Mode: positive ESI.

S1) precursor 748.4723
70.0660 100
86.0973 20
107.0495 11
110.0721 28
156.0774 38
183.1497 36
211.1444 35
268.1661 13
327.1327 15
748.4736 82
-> Fragments with one fitting formula: 156.0774 C6H10N3O2+, 110.0721 C5H8N3+, 107.0495 C7H7O+. Eluted at 10.7 min.

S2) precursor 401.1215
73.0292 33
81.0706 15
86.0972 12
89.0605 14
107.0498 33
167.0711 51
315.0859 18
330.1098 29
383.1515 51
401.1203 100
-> Fragments with one fitting formula: 167.0711 C9H11O3+, 107.0498 C7H7O+, 89.0605 C4H9O2+, 86.0972 C5H12N+, 81.0706 C6H9+, 73.0292 C3H5O2+. Eluted at 10.8 min.

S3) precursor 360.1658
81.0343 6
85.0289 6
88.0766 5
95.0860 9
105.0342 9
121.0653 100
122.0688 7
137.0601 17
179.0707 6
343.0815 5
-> Best ion formula, uncertain: C16H26NO8+. Confidence 0.81. Eluted at 10.9 min.
Peaks:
81.0343: C5H5O+
85.0289: C4H5O2+
88.0766: C4H10NO+
95.0860: C7H11+
105.0342: C7H5O+
121.0653: C8H9O+
137.0601: C8H9O2+
179.0707: C10H11O3+

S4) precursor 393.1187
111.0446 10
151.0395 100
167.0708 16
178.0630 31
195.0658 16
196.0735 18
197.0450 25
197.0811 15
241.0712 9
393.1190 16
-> Likely formula C19H20O9 ([M+H]+, ion C19H21O9+). Confidence 0.76. Eluted at 11.0 min.
Peaks:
111.0446: C6H7O2+
151.0395: C8H7O3+
167.0708: C9H11O3+
178.0630: C10H10O3+•
195.0658: C10H11O4+
196.0735: C10H12O4+•
197.0450: C9H9O5+
197.0811: C10H13O4+
241.0712: C11H13O6+
393.1190: C19H21O9+ precursor
Possible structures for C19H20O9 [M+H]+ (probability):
COc1cc(C(=O)C(CO)Oc2c(OC)cc(C(=O)O)cc2OC)ccc1O (in silico) (0.18)
none of these (0.82)

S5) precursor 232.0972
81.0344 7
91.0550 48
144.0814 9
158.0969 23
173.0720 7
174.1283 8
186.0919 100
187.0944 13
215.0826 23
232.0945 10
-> Likely formula C13H13NO3 ([M+H]+, ion C13H14NO3+). Confidence 0.84. Eluted at 11.0 min.
Peaks:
81.0344: C5H5O+
91.0550: C7H7+
144.0814: C10H10N+ (loss of C3H4O3)
158.0969: C11H12N+ (loss of C2H2O3)
186.0919: C12H12NO+ (loss of CH2O2)

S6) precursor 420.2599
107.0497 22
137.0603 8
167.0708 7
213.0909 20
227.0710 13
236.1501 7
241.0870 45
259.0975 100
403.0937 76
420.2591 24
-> Fragments with one fitting formula: 107.0497 C7H7O+. Eluted at 11.0 min.

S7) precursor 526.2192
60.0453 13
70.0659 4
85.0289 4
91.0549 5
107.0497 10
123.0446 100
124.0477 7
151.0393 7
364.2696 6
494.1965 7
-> Fragments with one fitting formula: 151.0393 C8H7O3+, 123.0446 C7H7O2+, 107.0497 C7H7O+. Eluted at 11.0 min.

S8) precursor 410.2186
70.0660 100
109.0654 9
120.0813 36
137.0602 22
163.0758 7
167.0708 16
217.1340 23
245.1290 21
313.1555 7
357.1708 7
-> Fragments with one fitting formula: 120.0813 C8H10N+, 109.0654 C7H9O+. Eluted at 11.1 min.

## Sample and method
Species: Cyrtopodium glutiniferum
Acquired on: Q Exactive Plus
Preparation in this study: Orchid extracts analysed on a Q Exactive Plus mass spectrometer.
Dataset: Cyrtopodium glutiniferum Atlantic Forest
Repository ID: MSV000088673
